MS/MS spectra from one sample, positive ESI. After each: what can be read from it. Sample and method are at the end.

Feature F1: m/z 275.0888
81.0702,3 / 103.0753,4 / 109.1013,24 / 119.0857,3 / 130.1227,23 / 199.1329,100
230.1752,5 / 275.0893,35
The ion is C13H16NaO5+. Another ion of the same compound would help confirm this. Much of the strong signal is not assigned to this ion. RT 482 s.

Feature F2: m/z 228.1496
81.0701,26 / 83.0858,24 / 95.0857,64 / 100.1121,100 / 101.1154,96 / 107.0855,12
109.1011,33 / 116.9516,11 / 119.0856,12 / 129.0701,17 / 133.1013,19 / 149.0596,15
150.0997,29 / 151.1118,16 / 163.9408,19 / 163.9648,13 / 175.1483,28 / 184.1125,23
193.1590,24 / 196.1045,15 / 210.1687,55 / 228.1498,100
Best ion formula, uncertain: C14H18N3+. A better scan would help confirm this. RT 482 s.

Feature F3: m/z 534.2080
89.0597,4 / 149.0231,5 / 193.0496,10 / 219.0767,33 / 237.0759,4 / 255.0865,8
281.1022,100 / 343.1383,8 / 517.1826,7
Best ion formula, uncertain: C25H32N3O10+. RT 484 s.
Assigned peaks: 149.0231 = C8H5O3+ | 193.0496 = C10H9O4+ | 219.0767 = C11H11N2O3+ | 255.0865 = C12H15O6+ | 281.1022 = C14H17O6+ | 343.1383 = C16H23O8+ | 517.1826 = C25H29N2O10+ (NH3 lost)

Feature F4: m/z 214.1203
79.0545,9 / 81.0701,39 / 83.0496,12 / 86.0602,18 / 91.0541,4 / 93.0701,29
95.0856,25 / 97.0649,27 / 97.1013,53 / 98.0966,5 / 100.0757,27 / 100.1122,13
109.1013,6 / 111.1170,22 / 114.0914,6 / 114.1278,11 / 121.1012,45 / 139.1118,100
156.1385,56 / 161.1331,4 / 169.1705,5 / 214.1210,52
Best ion formula, uncertain: C12H17NNaO+. A better scan would help confirm this. RT 485 s.
Assigned peaks: 79.0545 = C6H7+ | 81.0701 = C6H9+ | 83.0496 = C5H7O+ | 86.0602 = C4H8NO+ | 93.0701 = C7H9+ | 95.0856 = C7H11+ | 97.0649 = C6H9O+ | 97.1013 = C7H13+ | 98.0966 = C6H12N+ | 100.0757 = C5H10NO+ | 100.1122 = C6H14N+ | 109.1013 = C8H13+ | 111.1170 = C8H15+ | 114.0914 = C6H12NO+ | 121.1012 = C9H13+ (C3H4NNaO lost) | 139.1118 = C9H15O+ (C3H2NNa lost) | 161.1331 = C12H17+ (NNaO lost) | 214.1210 = C12H17NNaO+ precursor

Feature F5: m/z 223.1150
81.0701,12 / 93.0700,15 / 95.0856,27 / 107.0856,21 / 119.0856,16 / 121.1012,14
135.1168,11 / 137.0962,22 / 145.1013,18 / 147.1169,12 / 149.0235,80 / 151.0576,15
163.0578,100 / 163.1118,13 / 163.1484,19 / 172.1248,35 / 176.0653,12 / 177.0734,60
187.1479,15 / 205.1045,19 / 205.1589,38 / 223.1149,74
The ion is C13H19OS+. A better scan would help confirm this. RT 486 s.
Assigned peaks: 81.0701 = C6H9+ | 93.0700 = C7H9+ | 95.0856 = C7H11+ | 107.0856 = C8H11+ | 119.0856 = C9H11+ | 121.1012 = C9H13+ | 135.1168 = C10H15+ (C3H4OS lost) | 137.0962 = C9H13O+ (C4H6S lost) | 145.1013 = C11H13+ (C2H6OS lost) | 147.1169 = C11H15+ (C2H4OS lost) | 151.0576 = C9H11S+ (C4H8O lost) | 163.0578 = C10H11S+ (C3H8O lost) | 163.1118 = C11H15O+ (C2H4S lost) | 163.1484 = C12H19+ (COS lost) | 172.1248 = C13H16+• | 176.0653 = C11H12S+• | 177.0734 = C11H13S+ (C2H6O lost) | 205.1045 = C13H17S+ (H2O lost) | 223.1149 = C13H19OS+ precursor

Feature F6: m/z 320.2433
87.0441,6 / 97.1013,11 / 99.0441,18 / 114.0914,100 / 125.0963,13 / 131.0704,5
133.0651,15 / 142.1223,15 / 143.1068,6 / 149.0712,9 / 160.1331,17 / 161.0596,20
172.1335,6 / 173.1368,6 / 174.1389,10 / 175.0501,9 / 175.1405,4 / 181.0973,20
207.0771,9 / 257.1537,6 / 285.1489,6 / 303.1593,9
Best ion formula, uncertain: C16H34NO5+. RT 486 s.
Assigned peaks: 87.0441 = C4H7O2+ | 97.1013 = C7H13+ | 99.0441 = C5H7O2+ | 114.0914 = C6H12NO+ | 125.0963 = C8H13O+ | 131.0704 = C6H11O3+ | 133.0651 = C9H9O+ | 142.1223 = C8H16NO+ | 143.1068 = C8H15O2+ | 160.1331 = C8H18NO2+ | 172.1335 = C9H18NO2+

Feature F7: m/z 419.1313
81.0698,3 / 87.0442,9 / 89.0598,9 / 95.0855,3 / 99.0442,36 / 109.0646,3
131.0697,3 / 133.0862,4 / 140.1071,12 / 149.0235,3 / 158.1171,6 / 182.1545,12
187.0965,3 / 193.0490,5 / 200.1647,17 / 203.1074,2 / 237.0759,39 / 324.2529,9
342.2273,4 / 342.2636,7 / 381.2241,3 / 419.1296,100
Best ion formula, uncertain: C19H24NaO9+. RT 487 s.
Assigned peaks: 81.0698 = C6H9+ | 87.0442 = C4H7O2+ | 89.0598 = C4H9O2+ | 95.0855 = C7H11+ | 99.0442 = C5H7O2+ | 109.0646 = C7H9O+ | 131.0697 = C6H11O3+ | 133.0862 = C6H13O3+ | 149.0235 = C8H5O3+ | 187.0965 = C9H15O4+ | 193.0490 = C10H9O4+ | 203.1074 = C13H15O2+ | 237.0759 = C12H13O5+ | 419.1296 = C19H24NaO9+ precursor

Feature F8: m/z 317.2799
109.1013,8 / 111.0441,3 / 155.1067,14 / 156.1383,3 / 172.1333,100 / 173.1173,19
Best ion formula, uncertain: C17H37N2O3+. Another ion of the same compound would help confirm this. RT 488 s.
Assigned peaks: 109.1013 = C8H13+ | 155.1067 = C9H15O2+ | 172.1333 = C9H18NO2+ | 173.1173 = C9H17O3+

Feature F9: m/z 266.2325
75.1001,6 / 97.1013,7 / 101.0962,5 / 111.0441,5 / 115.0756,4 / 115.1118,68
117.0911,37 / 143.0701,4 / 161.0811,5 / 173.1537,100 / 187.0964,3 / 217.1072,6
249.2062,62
Likely Tri(propylene glycol) butyl ether, CCCCOCC(C)OCC(C)OCC(C)O (C13H28O4, [M+NH4]+). Likely class: Organooxygen compounds. RT 491 s.
Assigned peaks: 97.1013 = C7H13+ | 101.0962 = C6H13O+ | 115.1118 = C7H15O+ (*C(C)COCCCC) | 117.0911 = C6H13O2+ (*CC(C)OCC(C)O) | 173.1537 = C10H21O2+ (*C(C)COC(C)COCCCC) | 249.2062 = C13H29O4+ (NH3 lost)
Ranked candidates for C13H28O4 [M+NH4]+: Tri(propylene glycol) butyl ether, CCCCOCC(C)OCC(C)OCC(C)O (0.70) | 3-[3-(3-butoxypropoxy)propoxy]propan-1-ol, CCCCOCCCOCCCOCCCO (0.08) | not listed (0.22)

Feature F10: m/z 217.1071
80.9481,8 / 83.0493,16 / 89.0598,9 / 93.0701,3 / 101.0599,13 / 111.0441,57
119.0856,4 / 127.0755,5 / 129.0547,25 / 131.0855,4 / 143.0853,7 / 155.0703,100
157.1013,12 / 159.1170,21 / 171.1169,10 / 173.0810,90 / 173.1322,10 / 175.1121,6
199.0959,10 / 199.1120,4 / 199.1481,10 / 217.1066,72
Likely formula C10H16O5 ([M+H]+, ion C10H17O5+). RT 491 s.
Assigned peaks: 83.0493 = C5H7O+ | 89.0598 = C4H9O2+ | 101.0599 = C5H9O2+ | 111.0441 = C6H7O2+ | 119.0856 = C9H11+ (CH6O5 lost) | 127.0755 = C7H11O2+ (C3H6O3 lost) | 129.0547 = C6H9O3+ (C4H8O2 lost) | 155.0703 = C8H11O3+ (C2H6O2 lost) | 173.0810 = C8H13O4+ (C2H4O lost) | 199.0959 = C10H15O4+ (H2O lost) | 217.1066 = C10H17O5+ precursor
Ranked candidates: Lactone G (AA-DEG), O=C1CCCCC(=O)OCCOCCO1 as [M+H]+ (0.29) | bis(2-hydroxyethyl) hexanedioate, O=C(CCCCC(=O)OCCO)OCCO as [M+H-H2O]+ (0.05) | not listed (0.66)

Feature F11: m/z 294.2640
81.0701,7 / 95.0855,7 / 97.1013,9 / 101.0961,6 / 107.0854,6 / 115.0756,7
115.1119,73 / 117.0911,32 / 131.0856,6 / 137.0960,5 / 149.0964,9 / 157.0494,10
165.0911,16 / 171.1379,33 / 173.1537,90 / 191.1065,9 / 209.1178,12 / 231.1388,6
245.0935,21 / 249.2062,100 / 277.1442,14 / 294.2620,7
Likely formula C15H32O4 ([M+NH4]+, ion C15H36NO4+). RT 493 s.
Assigned peaks: 81.0701 = C6H9+ | 95.0855 = C7H11+ | 97.1013 = C7H13+ | 101.0961 = C6H13O+ | 107.0854 = C8H11+ | 115.0756 = C6H11O2+ | 115.1119 = C7H15O+ | 117.0911 = C6H13O2+ | 137.0960 = C9H13O+ | 249.2062 = C13H29O4+ (C2H7N lost) | 294.2620 = C15H36NO4+ precursor
Ranked candidates for C15H32O4 [M+NH4]+: 1-[2-[2-(2-ethoxypropoxy)propoxy]propoxy]butane, CCCCOCC(C)OCC(C)OCC(C)OCC (0.11) | not listed (0.89)

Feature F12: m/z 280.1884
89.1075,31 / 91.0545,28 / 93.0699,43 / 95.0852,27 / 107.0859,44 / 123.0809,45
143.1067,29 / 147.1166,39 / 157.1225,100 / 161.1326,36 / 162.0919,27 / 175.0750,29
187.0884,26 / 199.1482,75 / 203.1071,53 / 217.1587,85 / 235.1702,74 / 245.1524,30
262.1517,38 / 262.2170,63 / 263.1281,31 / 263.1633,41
Neutral losses: H2O + NH3 to 245.1524. Fragments with one fitting formula: 157.1225 C9H17O2+, 143.1067 C8H15O2+, 95.0852 C7H11+, 89.1075 C4H13N2+. RT 493 s.

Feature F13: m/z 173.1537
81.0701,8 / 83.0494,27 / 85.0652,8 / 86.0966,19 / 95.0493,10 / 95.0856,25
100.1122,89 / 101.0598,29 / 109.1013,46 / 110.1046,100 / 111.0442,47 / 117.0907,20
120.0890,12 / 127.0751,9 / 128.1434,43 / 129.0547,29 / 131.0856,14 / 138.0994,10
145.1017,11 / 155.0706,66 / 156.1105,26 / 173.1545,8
Neutral losses: C4H8 to 117.0907. Fragments with one fitting formula: 128.1434 C8H18N+, 101.0598 C5H9O2+, 100.1122 C6H14N+, 85.0652 C5H9O+. RT 494 s.

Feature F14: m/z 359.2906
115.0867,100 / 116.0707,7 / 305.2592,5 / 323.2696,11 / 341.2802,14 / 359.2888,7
Likely 3-hydroxytetradecanoyl ornithine, CCCCCCCCCCCC(O)CC(=O)NC(CCCN)C(=O)O or a close isomer (C19H38N2O4, [M+H]+). Likely class: Carboxylic acids and derivatives. RT 496 s.
Assigned peaks: 115.0867 = C5H11N2O+ | 116.0707 = C5H10NO2+ | 305.2592 = C19H33N2O+ (3 H2O lost) | 323.2696 = C19H35N2O2+ (2 H2O lost) | 341.2802 = C19H37N2O3+ (H2O lost) | 359.2888 = C19H39N2O4+ precursor
Ranked candidates for C19H38N2O4 [M+H]+: 3-hydroxytetradecanoyl ornithine, CCCCCCCCCCCC(O)CC(=O)NC(CCCN)C(=O)O (0.72) | not listed (0.28)

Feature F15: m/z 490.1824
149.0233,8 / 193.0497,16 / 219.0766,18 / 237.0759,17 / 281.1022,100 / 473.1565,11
Neutral losses: NH3 to 473.1565. Formula candidates: C23H28N3O9+ 0.82; C24H32N3O4S2+ 0.15. Assuming C23H28N3O9+: peaks explained: 473.1565 C23H25N2O9+, 281.1022 C14H17O6+, 237.0759 C12H13O5+, 219.0766 C11H11N2O3+, 193.0497 C10H9O4+, 149.0233 C8H5O3+. RT 499 s.

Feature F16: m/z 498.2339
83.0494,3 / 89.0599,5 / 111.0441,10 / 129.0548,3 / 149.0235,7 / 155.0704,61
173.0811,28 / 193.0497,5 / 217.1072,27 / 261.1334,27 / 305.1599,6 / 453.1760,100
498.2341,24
Best ion formula, uncertain: C24H36NO10+. A better scan would help confirm this. RT 499 s.
Assigned peaks: 89.0599 = C4H9O2+ | 111.0441 = C6H7O2+ | 149.0235 = C8H5O3+ | 155.0704 = C8H11O3+ | 173.0811 = C8H13O4+ | 193.0497 = C10H9O4+ | 217.1072 = C10H17O5+ | 261.1334 = C12H21O6+ | 305.1599 = C14H25O7+ | 453.1760 = C22H29O10+ (C2H7N lost) | 498.2341 = C24H36NO10+ precursor

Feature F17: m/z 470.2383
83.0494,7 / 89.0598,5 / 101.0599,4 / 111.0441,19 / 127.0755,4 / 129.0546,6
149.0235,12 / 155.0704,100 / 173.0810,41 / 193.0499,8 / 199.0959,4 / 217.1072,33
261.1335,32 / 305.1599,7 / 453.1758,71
Best ion formula, uncertain: C23H36NO9+. RT 503 s.
Assigned peaks: 83.0494 = C5H7O+ | 89.0598 = C4H9O2+ | 111.0441 = C6H7O2+ | 129.0546 = C6H9O3+ | 149.0235 = C8H5O3+ | 155.0704 = C8H11O3+ | 173.0810 = C8H13O4+ | 193.0499 = C10H9O4+ | 217.1072 = C10H17O5+ | 261.1335 = C12H21O6+ | 305.1599 = C14H25O7+

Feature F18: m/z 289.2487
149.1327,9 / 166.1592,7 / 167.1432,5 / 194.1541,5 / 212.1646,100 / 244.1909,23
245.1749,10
Best ion formula, uncertain: C15H33N2O3+. RT 505 s.
Assigned peaks: 149.1327 = C11H17+ | 194.1541 = C12H20NO+ (C3H13NO2 lost) | 212.1646 = C12H22NO2+ (C3H11NO lost) | 244.1909 = C13H26NO3+ (C2H7N lost)

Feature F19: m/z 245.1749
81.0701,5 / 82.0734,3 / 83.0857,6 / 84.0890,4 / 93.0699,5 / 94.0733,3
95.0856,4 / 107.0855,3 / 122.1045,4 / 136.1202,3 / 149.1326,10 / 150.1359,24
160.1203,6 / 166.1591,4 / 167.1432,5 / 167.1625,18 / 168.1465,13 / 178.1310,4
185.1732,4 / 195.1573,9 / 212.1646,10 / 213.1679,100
Best ion formula, uncertain: C13H25O4+. Much of the strong signal is not assigned to this ion. RT 505 s.

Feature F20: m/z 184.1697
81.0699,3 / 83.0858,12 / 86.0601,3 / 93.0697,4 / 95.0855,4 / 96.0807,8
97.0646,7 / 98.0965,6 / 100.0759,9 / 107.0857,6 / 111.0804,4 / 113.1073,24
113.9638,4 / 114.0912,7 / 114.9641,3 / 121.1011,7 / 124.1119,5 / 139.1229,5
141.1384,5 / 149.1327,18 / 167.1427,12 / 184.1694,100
The ion is C11H22NO+. RT 505 s.
Assigned peaks: 81.0699 = C6H9+ | 83.0858 = C6H11+ | 86.0601 = C4H8NO+ (C7H14 lost) | 93.0697 = C7H9+ (C4H13NO lost) | 95.0855 = C7H11+ (C4H11NO lost) | 96.0807 = C6H10N+ (C5H12O lost) | 97.0646 = C6H9O+ (C5H13N lost) | 98.0965 = C6H12N+ (C5H10O lost) | 100.0759 = C5H10NO+ (C6H12 lost) | 107.0857 = C8H11+ (C3H11NO lost) | 111.0804 = C7H11O+ (C4H11N lost) | 114.0912 = C6H12NO+ (C5H10 lost) | 121.1011 = C9H13+ (C2H9NO lost) | 124.1119 = C8H14N+ (C3H8O lost) | 149.1327 = C11H17+ (H2O + NH3 lost) | 167.1427 = C11H19O+ (NH3 lost) | 184.1694 = C11H22NO+ precursor
Ranked candidates for C11H23NO2 [M+H-H2O]+: 3-hydroxyundecanamide, CCCCCCCCC(O)CC(N)=O (0.05) | not listed (0.95)

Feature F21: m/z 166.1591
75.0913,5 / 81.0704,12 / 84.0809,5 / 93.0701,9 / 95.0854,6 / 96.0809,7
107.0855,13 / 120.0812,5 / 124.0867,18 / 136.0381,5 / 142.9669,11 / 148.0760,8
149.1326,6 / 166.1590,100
The ion is C11H20N+. Possibly formed in the source. RT 505 s.
Assigned peaks: 81.0704 = C6H9+ (C5H11N lost) | 84.0809 = C5H10N+ (C6H10 lost) | 93.0701 = C7H9+ (C4H11N lost) | 95.0854 = C7H11+ (C4H9N lost) | 96.0809 = C6H10N+ (C5H10 lost) | 107.0855 = C8H11+ (C3H9N lost) | 149.1326 = C11H17+ (NH3 lost) | 166.1590 = C11H20N+ precursor

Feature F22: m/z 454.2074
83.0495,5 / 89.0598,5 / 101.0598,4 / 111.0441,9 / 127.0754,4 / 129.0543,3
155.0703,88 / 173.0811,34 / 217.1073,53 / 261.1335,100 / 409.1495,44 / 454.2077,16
Best ion formula, uncertain: C22H32NO9+. Another ion of the same compound would help confirm this. RT 507 s.
Assigned peaks: 83.0495 = C5H7O+ | 89.0598 = C4H9O2+ | 111.0441 = C6H7O2+ | 155.0703 = C8H11O3+ | 173.0811 = C8H13O4+ | 217.1073 = C10H17O5+ | 261.1335 = C12H21O6+ | 409.1495 = C20H25O9+ (C2H7N lost) | 454.2077 = C22H32NO9+ precursor

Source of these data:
Source given for the study: environmental samples
MS platform: Q Exactive
Sample: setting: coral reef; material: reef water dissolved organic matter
Project: Moorea2021 Diel PearlJam Recharge
Accession: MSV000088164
